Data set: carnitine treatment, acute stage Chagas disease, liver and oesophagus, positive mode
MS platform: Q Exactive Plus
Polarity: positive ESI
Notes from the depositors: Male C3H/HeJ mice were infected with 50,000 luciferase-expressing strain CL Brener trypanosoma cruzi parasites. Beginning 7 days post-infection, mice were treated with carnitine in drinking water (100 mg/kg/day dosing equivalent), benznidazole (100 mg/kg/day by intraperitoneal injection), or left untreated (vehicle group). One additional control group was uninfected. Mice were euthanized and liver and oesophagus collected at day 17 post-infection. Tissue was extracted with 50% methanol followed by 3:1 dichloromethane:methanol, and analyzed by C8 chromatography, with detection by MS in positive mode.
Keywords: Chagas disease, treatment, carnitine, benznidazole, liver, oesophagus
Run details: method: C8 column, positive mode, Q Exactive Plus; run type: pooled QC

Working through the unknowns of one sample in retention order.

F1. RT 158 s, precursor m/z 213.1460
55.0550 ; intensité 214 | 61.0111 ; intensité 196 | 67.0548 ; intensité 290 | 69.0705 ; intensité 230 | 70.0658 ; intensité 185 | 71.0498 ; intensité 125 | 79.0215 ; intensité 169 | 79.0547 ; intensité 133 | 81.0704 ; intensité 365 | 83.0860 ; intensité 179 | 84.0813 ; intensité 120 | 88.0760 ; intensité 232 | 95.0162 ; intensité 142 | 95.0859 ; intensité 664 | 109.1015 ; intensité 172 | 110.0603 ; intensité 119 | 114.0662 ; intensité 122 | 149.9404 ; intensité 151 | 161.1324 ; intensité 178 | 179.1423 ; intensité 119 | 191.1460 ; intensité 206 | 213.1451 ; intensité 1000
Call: By mass alone: 114.0662 C4H8N3O+. Ranked ion formulas (unconfirmed): C8H17N6O+ (score 0.09, explains 63%). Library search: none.

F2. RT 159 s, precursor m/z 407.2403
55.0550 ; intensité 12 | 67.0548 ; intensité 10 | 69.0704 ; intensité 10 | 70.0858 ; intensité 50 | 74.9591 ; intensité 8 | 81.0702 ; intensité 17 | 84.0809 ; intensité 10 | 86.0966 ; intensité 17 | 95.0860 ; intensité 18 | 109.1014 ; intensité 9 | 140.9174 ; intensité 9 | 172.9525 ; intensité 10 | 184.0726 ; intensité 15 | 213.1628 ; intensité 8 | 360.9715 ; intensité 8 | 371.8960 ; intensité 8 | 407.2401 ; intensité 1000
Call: By mass alone: 109.1014 C8H13+, 95.0860 C7H11+, 86.0966 C5H12N+, 84.0809 C5H10N+, 81.0702 C6H9+, 69.0704 C5H9+, 67.0548 C5H7+. Often a marker: 84.0809 (lysine or pipecolate immonium); isomers are possible. No confident formula. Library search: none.

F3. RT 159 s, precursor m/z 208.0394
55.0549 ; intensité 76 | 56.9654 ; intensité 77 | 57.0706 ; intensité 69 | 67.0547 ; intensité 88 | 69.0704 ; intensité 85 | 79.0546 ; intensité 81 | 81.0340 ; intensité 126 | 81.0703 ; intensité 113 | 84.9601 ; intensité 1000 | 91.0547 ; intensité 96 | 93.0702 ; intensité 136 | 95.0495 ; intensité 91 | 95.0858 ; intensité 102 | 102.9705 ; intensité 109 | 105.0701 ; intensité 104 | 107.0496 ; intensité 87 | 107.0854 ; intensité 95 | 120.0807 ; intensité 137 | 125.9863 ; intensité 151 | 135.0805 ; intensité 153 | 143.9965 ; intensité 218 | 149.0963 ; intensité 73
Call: Reads as inorganic or metal-containing ion. This scan alone may not settle the call.

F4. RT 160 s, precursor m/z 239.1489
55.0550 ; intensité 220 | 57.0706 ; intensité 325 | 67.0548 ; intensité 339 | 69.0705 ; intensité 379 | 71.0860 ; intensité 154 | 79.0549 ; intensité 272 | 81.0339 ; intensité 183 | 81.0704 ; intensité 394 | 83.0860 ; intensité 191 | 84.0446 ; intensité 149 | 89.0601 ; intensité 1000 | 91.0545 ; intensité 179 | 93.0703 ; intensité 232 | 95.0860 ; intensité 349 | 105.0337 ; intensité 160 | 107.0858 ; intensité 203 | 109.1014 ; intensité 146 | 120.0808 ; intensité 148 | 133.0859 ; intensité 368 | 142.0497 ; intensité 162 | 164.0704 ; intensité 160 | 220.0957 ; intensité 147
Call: By mass alone: 133.0859 C6H13O3+, 120.0808 C8H10N+, 89.0601 C4H9O2+, 84.0446 C4H6NO+, 79.0549 C6H7+, 71.0860 C5H11+, 69.0705 C5H9+, 67.0548 C5H7+. Often a marker: 133.0859 (polyethylene glycol unit), 89.0601 (polyethylene glycol unit); isomers are possible. No confident formula. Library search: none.

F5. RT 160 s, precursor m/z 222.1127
58.0658 ; intensité 471 (C3H8N+) | 67.0547 ; intensité 244 (C5H7+) | 79.0547 ; intensité 206 (C6H7+) | 81.0701 ; intensité 317 (C6H9+) | 91.0545 ; intensité 534 (C7H7+) | 93.0704 ; intensité 308 (C7H9+) | 95.0859 ; intensité 285 (C7H11+) | 105.0702 ; intensité 224 (C8H9+) | 107.0857 ; intensité 202 (C8H11+) | 112.1121 ; intensité 209 | 113.9638 ; intensité 209 | 119.0492 ; intensité 413 (C8H7O+) | 119.0855 ; intensité 188 (C9H11+) | 135.0440 ; intensité 263 (C8H7O2+ (loss of C4H9NO)) | 155.9745 ; intensité 701 | 176.1069 ; intensité 188 (C11H14NO+ (loss of CH2O2)) | 176.9808 ; intensité 379 | 177.9566 ; intensité 309 | 178.1228 ; intensité 278 (C11H16NO+ (loss of CO2)) | 199.9962 ; intensité 276 | 200.9725 ; intensité 712 | 222.1122 ; intensité 1000 (C12H16NO3+ (precursor))
Call: Ion formula probably C12H16NO3+. This ion alone may not settle the call.

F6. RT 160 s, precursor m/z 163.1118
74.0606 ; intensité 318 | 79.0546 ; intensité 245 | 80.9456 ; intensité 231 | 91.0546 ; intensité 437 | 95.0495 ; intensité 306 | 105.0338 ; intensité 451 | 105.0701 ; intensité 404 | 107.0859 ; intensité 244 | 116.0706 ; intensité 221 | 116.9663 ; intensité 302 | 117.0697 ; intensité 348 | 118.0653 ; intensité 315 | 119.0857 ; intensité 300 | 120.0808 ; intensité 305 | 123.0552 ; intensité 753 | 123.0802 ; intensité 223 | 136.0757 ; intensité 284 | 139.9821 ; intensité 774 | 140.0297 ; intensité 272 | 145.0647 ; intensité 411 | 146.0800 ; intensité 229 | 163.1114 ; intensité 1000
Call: Precursor loses C2H6O to 117.0697, C5H8 to 95.0495. By mass alone: 123.0802 C8H11O+, 120.0808 C8H10N+, 119.0857 C9H11+, 118.0653 C8H8N+, 117.0697 C9H9+, 107.0859 C8H11+, 105.0701 C8H9+, 95.0495 C6H7O+, 91.0546 C7H7+, 79.0546 C6H7+. Often a marker: 120.0808 (phenylalanine immonium), 91.0546 (benzyl or tropylium); isomers are possible. No confident formula. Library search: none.

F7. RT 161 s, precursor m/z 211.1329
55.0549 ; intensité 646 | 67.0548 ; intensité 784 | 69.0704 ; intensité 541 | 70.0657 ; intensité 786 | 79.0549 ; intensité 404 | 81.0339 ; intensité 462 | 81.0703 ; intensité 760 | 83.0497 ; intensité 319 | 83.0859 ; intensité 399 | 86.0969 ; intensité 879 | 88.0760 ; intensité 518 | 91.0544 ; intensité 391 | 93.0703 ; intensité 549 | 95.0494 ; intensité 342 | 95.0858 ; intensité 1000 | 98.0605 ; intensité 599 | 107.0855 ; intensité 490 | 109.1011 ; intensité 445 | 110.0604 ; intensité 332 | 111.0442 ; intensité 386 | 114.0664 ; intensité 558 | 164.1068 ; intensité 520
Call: By mass alone: 164.1068 C10H14NO+, 111.0442 C6H7O2+, 109.1011 C8H13+, 107.0855 C8H11+, 95.0858 C7H11+, 95.0494 C6H7O+, 93.0703 C7H9+, 91.0544 C7H7+, 88.0760 C4H10NO+, 86.0969 C5H12N+, 83.0859 C6H11+, 83.0497 C5H7O+, 81.0703 C6H9+, 81.0339 C5H5O+, 79.0549 C6H7+, 69.0704 C5H9+, 67.0548 C5H7+. Often a marker: 91.0544 (benzyl or tropylium), 86.0969 (leucine or isoleucine immonium); isomers are possible. No confident formula. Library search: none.

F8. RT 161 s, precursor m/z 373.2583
55.0550 ; intensité 94 (C4H7+) | 67.0548 ; intensité 215 (C5H7+) | 69.0705 ; intensité 1000 (C5H9+) | 70.0737 ; intensité 63 | 71.0861 ; intensité 70 (C5H11+) | 73.0655 ; intensité 83 (C4H9O+) | 79.0547 ; intensité 281 (C6H7+) | 81.0704 ; intensité 252 (C6H9+) | 91.0545 ; intensité 83 (C7H7+) | 95.0860 ; intensité 224 (C7H11+) | 97.0654 ; intensité 99 (C6H9O+) | 105.0701 ; intensité 81 (C8H9+) | 107.0856 ; intensité 445 (C8H11+) | 109.1013 ; intensité 115 (C8H13+) | 115.0756 ; intensité 778 (C6H11O2+) | 119.0852 ; intensité 96 (C9H11+) | 135.1016 ; intensité 226 (C6H15O3+) | 171.0142 ; intensité 63 | 217.9566 ; intensité 101 | 231.1580 ; intensité 89 | 355.2601 ; intensité 225 | 371.3593 ; intensité 94
Call: Ion C20H37O6+, likely [M+H]+ of C20H36O6; structure open.
